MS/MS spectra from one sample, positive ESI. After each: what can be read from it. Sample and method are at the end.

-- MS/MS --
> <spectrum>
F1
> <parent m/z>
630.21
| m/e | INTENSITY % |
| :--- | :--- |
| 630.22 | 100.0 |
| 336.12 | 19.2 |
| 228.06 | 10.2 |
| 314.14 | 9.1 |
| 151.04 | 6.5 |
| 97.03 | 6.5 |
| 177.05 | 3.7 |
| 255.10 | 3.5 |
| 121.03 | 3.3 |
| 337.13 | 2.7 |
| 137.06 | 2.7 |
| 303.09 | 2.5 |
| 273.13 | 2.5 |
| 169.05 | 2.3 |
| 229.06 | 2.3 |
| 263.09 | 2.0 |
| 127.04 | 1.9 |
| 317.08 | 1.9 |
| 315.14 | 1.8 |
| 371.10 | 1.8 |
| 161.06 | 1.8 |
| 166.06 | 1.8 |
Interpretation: Tentative composition C28H37O16+. What was isolated is the M+1 isotope of that ion. Confidence 0.81. RT 144 s.

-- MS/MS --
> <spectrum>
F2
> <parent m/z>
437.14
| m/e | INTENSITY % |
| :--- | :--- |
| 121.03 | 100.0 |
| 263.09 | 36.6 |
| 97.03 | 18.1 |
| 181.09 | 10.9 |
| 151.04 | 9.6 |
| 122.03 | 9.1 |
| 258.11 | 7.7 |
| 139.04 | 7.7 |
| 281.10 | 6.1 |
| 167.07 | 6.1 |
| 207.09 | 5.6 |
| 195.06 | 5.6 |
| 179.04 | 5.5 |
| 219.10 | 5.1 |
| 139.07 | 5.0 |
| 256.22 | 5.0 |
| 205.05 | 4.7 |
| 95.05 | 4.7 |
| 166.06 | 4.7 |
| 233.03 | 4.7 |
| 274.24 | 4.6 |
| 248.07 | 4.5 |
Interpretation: Tentative composition C21H25O10+. Confidence 0.81. RT 146 s.
Candidates for C21H24O10 [M+H]+, with the chance of each: Glochicoccin D, CC1COC2(CC1OC(=O)c1ccc(O)cc1)OC1CC(C(=O)O)CC(O)C1(O)C2=O, p=0.38; O=C(OCC1OC(Oc2cc(CCO)ccc2O)C(O)C(O)C1O)c1ccc(O)cc1, p=0.04; something else, p=0.58

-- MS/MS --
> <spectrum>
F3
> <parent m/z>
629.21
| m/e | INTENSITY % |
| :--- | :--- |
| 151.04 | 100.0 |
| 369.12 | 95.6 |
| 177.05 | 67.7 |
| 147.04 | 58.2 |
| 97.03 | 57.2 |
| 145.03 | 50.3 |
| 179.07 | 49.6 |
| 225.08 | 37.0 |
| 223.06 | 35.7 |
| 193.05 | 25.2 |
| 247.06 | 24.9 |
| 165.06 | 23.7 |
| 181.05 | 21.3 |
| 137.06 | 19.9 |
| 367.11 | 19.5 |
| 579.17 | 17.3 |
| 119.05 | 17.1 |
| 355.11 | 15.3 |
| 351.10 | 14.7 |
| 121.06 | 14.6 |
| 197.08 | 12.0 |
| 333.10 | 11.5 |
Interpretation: Tentative composition C28H37O16+. Confidence 0.83. RT 147 s.

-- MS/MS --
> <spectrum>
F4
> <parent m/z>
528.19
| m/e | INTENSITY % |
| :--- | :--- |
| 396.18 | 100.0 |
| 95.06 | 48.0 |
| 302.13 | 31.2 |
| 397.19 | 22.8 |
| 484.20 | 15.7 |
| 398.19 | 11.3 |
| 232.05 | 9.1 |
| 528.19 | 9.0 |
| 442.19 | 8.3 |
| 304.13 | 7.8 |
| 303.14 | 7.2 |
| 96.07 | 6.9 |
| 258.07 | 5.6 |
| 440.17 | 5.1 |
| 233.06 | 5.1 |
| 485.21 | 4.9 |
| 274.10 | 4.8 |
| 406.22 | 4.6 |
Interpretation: Tentative composition C27H30NO10+. This ion alone may not settle the call. Confidence 0.52. RT 168 s.

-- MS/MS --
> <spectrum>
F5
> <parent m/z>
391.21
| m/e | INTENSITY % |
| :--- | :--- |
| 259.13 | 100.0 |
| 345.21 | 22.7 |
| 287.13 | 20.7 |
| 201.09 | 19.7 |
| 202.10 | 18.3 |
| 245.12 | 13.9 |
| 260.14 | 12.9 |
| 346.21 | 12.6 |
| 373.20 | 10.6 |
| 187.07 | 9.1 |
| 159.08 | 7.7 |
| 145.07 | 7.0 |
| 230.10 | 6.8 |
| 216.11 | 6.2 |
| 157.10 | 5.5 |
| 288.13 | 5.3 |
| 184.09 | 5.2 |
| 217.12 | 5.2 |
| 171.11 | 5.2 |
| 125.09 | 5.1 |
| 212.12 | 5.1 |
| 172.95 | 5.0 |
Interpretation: Ion C22H31O6+, likely [M+H]+ of C22H30O6; structure open. Confidence 0.88. RT 171 s.

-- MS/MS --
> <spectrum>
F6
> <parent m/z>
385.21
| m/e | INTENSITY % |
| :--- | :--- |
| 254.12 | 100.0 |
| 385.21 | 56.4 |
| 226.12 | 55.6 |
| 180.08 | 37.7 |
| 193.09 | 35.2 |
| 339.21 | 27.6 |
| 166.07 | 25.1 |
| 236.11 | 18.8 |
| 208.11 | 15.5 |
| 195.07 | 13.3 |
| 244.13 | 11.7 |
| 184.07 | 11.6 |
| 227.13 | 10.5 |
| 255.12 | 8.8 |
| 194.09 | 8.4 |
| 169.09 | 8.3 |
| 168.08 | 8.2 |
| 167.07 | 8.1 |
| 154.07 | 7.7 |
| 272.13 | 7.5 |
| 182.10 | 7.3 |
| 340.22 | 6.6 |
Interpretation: Tentative composition C22H29N2O4+. Confidence 0.57. RT 173 s.

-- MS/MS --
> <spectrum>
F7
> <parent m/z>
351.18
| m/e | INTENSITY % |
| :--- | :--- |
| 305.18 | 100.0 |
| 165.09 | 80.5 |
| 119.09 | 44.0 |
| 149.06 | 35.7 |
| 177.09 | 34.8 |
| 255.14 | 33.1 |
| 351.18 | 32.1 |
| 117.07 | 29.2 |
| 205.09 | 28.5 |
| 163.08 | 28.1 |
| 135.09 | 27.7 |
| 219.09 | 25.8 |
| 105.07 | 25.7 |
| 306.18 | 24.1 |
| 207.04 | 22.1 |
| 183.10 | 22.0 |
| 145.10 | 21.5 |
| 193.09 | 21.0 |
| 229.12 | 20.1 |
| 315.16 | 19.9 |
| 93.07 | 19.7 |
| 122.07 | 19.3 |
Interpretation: Tentative composition C19H27O6+. RT 173 s.

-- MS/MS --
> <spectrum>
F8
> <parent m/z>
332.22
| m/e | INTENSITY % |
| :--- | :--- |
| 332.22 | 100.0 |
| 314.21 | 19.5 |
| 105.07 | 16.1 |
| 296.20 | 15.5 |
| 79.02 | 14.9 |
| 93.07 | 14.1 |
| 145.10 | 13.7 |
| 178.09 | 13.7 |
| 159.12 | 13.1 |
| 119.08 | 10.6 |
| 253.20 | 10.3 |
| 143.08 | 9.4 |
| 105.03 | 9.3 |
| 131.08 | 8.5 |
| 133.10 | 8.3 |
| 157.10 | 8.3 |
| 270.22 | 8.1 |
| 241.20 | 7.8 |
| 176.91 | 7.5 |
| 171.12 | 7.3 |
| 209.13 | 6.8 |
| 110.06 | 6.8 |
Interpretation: Tentative composition C20H30NO3+. Confidence 0.87. RT 191 s.

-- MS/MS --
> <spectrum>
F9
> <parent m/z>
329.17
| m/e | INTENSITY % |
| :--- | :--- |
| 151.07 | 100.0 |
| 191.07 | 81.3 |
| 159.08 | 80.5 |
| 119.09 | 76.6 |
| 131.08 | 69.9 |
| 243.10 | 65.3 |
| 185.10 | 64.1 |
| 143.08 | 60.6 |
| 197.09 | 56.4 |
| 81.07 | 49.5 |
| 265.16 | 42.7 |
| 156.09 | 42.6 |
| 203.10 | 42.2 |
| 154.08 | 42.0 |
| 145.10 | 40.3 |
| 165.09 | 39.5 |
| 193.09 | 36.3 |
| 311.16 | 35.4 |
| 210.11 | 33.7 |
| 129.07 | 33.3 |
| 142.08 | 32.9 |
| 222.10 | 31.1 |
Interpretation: [M+H]+ of C20H24O4; best candidate, uncertain: Crocetin, CC(C=CC=C(C)C(=O)O)=CC=CC=C(C)C=CC=C(C)C(=O)O. Confidence 0.67. RT 192 s.
Candidates for C20H24O4 [M+H]+, with the chance of each: Crocetin, CC(C=CC=C(C)C(=O)O)=CC=CC=C(C)C=CC=C(C)C(=O)O, p=0.67; something else, p=0.33

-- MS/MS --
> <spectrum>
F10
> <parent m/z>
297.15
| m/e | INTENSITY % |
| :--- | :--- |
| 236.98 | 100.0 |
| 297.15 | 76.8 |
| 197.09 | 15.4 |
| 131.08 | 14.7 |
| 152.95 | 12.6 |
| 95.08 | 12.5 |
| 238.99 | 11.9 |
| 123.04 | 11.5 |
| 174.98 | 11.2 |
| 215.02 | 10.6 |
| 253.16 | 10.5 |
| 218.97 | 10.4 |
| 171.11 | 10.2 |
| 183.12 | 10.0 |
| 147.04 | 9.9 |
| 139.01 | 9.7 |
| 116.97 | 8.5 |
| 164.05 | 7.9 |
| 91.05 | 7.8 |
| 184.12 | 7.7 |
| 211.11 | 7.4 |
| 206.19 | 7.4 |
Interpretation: Tentative composition C17H22NaO3+. This ion alone may not settle the call. RT 196 s.

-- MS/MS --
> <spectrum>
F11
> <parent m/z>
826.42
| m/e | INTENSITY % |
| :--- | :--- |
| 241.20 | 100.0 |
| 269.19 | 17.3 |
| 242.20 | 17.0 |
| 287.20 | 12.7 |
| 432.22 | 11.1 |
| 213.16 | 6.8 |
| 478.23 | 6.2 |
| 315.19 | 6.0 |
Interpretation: Tentative composition C42H57N7NaO9+. This ion alone may not settle the call. Confidence 0.59. RT 206 s.

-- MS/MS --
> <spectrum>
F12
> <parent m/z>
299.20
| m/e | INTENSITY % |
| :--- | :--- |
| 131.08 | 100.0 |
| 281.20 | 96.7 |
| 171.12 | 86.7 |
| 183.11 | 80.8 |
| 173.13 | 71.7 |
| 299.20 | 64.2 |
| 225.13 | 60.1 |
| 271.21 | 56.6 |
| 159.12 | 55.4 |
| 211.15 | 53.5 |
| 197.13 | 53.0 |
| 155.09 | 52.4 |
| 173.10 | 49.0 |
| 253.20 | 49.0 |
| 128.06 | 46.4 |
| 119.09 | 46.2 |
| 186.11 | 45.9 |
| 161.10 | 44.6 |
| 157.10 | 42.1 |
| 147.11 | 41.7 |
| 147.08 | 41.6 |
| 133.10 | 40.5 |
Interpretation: Ion formula C20H27O2+; adduct and structure open. Confidence 0.98. RT 210 s.
Candidates for C20H28O3 [M+H-H2O]+, with the chance of each: Phomactin B2, C=C1C2=CC(O)C(C)C1(C)CCC(C)=CCCC1(C)OC1C2=O, p=0.19; something else, p=0.81

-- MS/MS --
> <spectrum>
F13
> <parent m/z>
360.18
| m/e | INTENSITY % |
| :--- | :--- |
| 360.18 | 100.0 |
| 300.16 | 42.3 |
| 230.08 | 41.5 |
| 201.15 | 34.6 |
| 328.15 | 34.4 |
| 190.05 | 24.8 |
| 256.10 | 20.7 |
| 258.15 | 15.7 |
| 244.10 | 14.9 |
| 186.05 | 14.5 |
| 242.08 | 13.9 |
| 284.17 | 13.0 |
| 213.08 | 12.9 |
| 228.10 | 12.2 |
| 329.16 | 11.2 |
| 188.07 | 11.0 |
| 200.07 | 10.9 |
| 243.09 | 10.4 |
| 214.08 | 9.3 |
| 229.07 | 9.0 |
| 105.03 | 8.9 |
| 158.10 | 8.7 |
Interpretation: Tentative composition C20H26NO5+. Confidence 0.59. RT 216 s.

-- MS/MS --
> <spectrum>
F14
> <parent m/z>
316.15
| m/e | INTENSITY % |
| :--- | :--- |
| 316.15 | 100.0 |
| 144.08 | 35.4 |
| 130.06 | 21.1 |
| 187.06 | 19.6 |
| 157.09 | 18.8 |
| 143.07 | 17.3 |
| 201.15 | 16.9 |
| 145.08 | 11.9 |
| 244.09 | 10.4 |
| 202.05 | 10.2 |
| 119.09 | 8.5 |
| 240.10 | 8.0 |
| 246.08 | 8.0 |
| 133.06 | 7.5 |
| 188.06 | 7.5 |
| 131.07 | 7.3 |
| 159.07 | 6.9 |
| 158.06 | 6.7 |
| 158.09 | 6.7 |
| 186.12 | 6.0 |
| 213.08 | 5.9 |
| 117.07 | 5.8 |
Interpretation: Tentative composition C18H22NO4+. Confidence 0.59. RT 224 s.
Candidates for C18H21NO4 [M+H]+, with the chance of each: CC1(C)OC(=O)C2(Cc3ccccc3N3CCCCC32)C(=O)O1, p=0.14; 5-[5-(hexanoylamino)-2-methylphenyl]furan-2-carboxylic acid, CCCCCC(=O)Nc1ccc(C)c(-c2ccc(C(=O)O)o2)c1, p=0.05; 5-[4-(hexanoylamino)-2-methylphenyl]furan-2-carboxylic acid, CCCCCC(=O)Nc1ccc(-c2ccc(C(=O)O)o2)c(C)c1, p=0.04; 5-[2-(hexanoylamino)-4-methylphenyl]furan-2-carboxylic acid, CCCCCC(=O)Nc1cc(C)ccc1-c1ccc(C(=O)O)o1, p=0.04; something else, p=0.73

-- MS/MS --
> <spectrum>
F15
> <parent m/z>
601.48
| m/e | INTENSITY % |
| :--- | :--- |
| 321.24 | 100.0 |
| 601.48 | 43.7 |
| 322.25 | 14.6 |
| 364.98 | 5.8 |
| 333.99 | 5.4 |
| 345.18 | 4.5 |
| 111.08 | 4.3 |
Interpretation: Tentative composition C36H66NaO5+. A better scan would help confirm this. Confidence 0.73. RT 348 s.

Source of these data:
MS platform: Maxis II HD Bruker q-TOF
Sample metadata: run type: standard
Project: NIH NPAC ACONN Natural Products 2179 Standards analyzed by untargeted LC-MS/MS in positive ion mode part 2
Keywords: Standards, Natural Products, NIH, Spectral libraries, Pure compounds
